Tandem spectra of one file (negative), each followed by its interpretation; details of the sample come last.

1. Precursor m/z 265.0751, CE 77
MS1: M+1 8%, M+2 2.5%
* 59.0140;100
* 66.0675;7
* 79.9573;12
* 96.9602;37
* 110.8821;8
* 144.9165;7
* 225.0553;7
Composition C10H17O6S-; not identified further. A better scan would help confirm this. (p = 0.93). tR 18.9 min.
Fragment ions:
  59.0140 = C2H3O2-
  96.9602 = HO4S-

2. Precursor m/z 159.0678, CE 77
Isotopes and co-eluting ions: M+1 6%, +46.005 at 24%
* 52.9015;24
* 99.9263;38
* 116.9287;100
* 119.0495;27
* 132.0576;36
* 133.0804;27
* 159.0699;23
Composition C8H7N4-; not identified further. A better scan would help confirm this. Some main peaks are unassigned, so the spectrum may be mixed. tR 18.9 min.

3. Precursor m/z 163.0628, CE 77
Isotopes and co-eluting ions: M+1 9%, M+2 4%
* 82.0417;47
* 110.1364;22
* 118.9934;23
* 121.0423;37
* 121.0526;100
Likely formula C7H8N4O ([M-H]-, ion C7H7N4O-). (p = 0.89). tR 18.9 min.
Chance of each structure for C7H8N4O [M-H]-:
  2-amino-5-methyl-6H-pyrazolo[1,5-a]pyrimidin-7-one, CC1=Nc2cc(N)nn2C(=O)C1 26%
  5,6-dimethyl-1,2-dihydropyrazolo[3,4-b]pyrazin-3-one, Cc1nc2[nH][nH]c(=O)c2nc1C 9%
  none of these 65%
Fragment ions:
  82.0417 = C3H4N3-
  121.0526 = C5H5N4-

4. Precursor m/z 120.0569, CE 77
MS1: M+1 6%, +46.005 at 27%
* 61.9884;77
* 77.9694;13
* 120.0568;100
Composition C6H6N3-; not identified further. A better scan would help confirm this. tR 18.9 min.

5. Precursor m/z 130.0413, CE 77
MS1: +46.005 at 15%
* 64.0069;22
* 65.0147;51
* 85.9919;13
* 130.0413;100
Likely formula C7H5N3 ([M-H]-, ion C7H4N3-). (p = 0.90). tR 18.9 min.
Fragment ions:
  64.0069 = C3N2-•
  65.0147 = C3HN2-
  130.0413 = C7H4N3- precursor

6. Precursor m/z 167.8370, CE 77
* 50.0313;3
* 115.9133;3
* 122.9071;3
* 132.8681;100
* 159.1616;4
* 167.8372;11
Reads as inorganic or metal-containing ion. (p = 0.65). tR 19.0 min.

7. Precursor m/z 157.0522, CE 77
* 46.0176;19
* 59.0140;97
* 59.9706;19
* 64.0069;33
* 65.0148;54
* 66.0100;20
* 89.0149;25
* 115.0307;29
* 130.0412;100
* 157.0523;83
Likely formula C8H6N4 ([M-H]-, ion C8H5N4-). (p = 0.90) The spectrum may be mixed. tR 19.0 min.
Chance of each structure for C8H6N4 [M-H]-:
  [3-(cyanoamino)phenyl]cyanamide, N#CNc1cccc(NC#N)c1 6%
  [2-(cyanoamino)phenyl]cyanamide, N#CNc1ccccc1NC#N 6%
  quinoxaline-2,3-diimine, N=C1N=c2ccccc2=NC1=N 5%
  [4-(cyanoamino)phenyl]cyanamide, N#CNc1ccc(NC#N)cc1 4%
  none of these 79%
Fragment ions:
  64.0069 = C3N2-•
  65.0148 = C3HN2-
  130.0412 = C7H4N3-
  157.0523 = C8H5N4- precursor

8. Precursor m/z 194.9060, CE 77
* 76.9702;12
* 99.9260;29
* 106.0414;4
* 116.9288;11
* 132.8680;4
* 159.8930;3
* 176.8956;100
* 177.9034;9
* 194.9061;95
Reads as inorganic or metal-containing ion. (p = 0.80). tR 19.0 min.

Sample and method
Sample origin: Escherichia coli
Acquired on: Thermo Orbitrap Exploris 240
Run details: time: 0 h; strain: clinical isolate; treatment: untreated growth control; material: bacterial cell pellet
Study: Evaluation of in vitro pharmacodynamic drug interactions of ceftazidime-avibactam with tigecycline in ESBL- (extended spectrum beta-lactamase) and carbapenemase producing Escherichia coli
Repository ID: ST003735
